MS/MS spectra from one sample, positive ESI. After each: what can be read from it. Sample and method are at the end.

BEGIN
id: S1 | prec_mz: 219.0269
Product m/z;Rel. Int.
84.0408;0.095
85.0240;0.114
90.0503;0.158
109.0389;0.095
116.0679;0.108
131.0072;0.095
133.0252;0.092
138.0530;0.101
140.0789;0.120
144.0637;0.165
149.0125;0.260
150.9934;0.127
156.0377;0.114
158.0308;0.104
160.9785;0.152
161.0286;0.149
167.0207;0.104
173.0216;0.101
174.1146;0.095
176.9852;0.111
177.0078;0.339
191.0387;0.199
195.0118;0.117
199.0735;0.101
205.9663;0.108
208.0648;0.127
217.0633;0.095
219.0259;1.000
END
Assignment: Mass differences fit CH2O2 to 173.0216, C3H2O3 to 133.0252. Retention 0.3 min.

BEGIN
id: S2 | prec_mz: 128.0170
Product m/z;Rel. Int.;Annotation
82.0084;0.087;
83.0101;0.049;
84.9436;0.039;
84.9583;0.057;
85.9597;0.036;
86.9534;0.054;
86.9884;0.085;C3H3OS+ (loss of C2H3N)
97.9806;0.033;
99.0424;0.044;
102.9660;0.090;
103.9698;0.034;
104.9990;0.039;
106.0020;0.031;
110.0071;0.456;C5H4NS+ (loss of H2O)
110.0691;0.046;
111.0106;0.034;
117.0404;0.036;
118.0250;0.030;
118.0419;0.038;
126.0264;0.033;
128.0163;1.000;precursor
END
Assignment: Tentatively Pyrithione, On1ccccc1=S (C5H5NOS, [M+H]+). Class: Pyridines and derivatives. (p = 0.62). Retention 0.2 min.
Candidates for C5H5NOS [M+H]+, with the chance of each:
- Pyrithione, On1ccccc1=S (0.62)
- not listed (0.38)

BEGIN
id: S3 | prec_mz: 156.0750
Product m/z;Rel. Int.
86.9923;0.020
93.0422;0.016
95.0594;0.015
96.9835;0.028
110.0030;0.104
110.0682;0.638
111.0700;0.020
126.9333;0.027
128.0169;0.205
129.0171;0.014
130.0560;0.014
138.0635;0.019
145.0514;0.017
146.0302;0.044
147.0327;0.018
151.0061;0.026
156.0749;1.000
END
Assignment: Composition C6H10N3O2+; not identified further. A better scan would help confirm this. Retention 0.2 min.

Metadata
Source: Homo sapiens
Mass spectrometer: maXis
Sample metadata: clinical group: healthy; material: skin
Project: DrugMetabolism
Accession: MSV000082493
